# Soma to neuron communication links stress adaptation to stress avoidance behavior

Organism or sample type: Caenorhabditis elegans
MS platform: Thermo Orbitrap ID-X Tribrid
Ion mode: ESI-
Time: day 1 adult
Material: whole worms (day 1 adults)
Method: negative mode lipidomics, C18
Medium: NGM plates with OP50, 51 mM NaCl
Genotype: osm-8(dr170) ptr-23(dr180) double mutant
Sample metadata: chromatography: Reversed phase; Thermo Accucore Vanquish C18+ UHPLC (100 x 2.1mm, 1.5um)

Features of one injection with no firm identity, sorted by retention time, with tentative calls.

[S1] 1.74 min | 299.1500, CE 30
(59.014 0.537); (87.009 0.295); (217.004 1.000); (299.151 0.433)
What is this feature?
Ion formula C15H23O6-; adduct and structure open. This ion alone may not settle the call. The spectrum may be mixed.

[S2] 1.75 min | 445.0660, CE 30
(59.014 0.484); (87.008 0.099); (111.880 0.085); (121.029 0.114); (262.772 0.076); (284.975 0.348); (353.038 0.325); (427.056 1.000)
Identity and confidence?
Reads as metal adduct ion. (p = 0.51) The spectrum may be mixed.

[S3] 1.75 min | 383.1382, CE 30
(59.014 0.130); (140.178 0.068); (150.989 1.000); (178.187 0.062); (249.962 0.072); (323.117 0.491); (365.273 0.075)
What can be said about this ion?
Neutral losses: C2H4O2 to 323.117. The spectrum may be mixed.

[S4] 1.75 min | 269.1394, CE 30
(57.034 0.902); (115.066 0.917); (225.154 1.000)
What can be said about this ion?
Ion formula probably C14H21O5-. A better scan would help confirm this. The spectrum may be mixed.

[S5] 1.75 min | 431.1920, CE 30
(56.030 0.264); (59.014 1.000) <C2H3O2->; (72.022 0.259); (82.064 0.255); (87.009 0.384) <C3H3O3->; (236.256 0.232)
Annotation?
Ion formula probably C20H31O10-. (p = 0.59) The spectrum may be mixed.

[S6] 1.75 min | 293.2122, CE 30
(59.014 0.634) <C2H3O2->; (174.968 0.290); (293.214 1.000) <C18H29O3- (precursor)>
Identity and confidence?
Ion formula probably C18H29O3-. A better scan would help confirm this. (p = 0.89) The spectrum may be mixed.

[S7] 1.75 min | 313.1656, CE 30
(59.014 1.000) <C2H3O2->; (87.009 0.191) <C3H3O3->; (91.022 0.432); (159.017 0.182); (283.922 0.166)
Annotation?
Ion formula probably C16H25O6-. (p = 0.78) The spectrum may be mixed.

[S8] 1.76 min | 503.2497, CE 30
(57.035 0.413) <C3H5O->; (59.014 1.000) <C2H3O2->; (100.052 0.357); (144.005 0.406); (203.221 0.370)
Best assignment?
Ion formula probably C24H39O11-. This ion alone may not settle the call. (p = 0.66) The spectrum may be mixed.

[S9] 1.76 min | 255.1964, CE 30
(87.009 0.073) <C3H3O3->; (123.081 0.031) <C8H11O->; (167.071 0.031); (173.046 0.057); (211.135 0.040) <C12H19O3- loss of C3H8>; (255.197 1.000) <C15H27O3- (precursor)>
Which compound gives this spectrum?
Ion formula probably C15H27O3-. (p = 0.73) The spectrum may be mixed.

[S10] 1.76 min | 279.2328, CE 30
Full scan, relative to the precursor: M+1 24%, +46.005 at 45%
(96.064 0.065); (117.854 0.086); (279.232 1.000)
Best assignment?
Ion formula probably C18H31O2-. This ion alone may not settle the call.

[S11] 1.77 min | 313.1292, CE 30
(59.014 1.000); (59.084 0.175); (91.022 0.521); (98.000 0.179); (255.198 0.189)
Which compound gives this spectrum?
Ion formula probably C15H21O7-. A better scan would help confirm this. The spectrum may be mixed.

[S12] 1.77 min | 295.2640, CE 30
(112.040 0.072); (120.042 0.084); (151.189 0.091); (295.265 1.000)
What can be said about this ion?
Ion formula probably C19H35O2-. The spectrum may be mixed.

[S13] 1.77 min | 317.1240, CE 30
(57.035 0.188) <C3H5O->; (59.014 1.000) <C2H3O2->; (71.050 0.150) <C4H7O->; (73.030 0.131) <C3H5O2->; (87.009 0.302) <C3H3O3->; (99.045 0.367) <C5H7O2->; (215.930 0.120); (235.975 0.285); (257.106 0.144); (258.888 0.119)
What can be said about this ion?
Ion formula C14H21O8-; adduct and structure open. A better scan would help confirm this. (p = 0.95) The spectrum may be mixed.

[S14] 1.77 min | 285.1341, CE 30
(55.914 0.385); (59.014 1.000) <C2H3O2->; (87.009 0.725) <C3H3O3->; (119.848 0.378); (163.867 0.380); (174.111 0.382)
What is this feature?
Ion formula probably C14H21O6-. (p = 0.80) The spectrum may be mixed.

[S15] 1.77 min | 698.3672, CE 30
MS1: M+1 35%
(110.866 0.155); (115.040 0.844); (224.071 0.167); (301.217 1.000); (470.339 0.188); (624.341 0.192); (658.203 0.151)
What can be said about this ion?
Ranked ion formulas (unconfirmed): C35H57NO11P- 0.86. Top candidate: [M-H]- of C35H58NO11P. If C35H57NO11P-: main product ions: 301.217 C20H29O2-, 224.071 C14H10NO2-, 115.040 C5H7O3-.
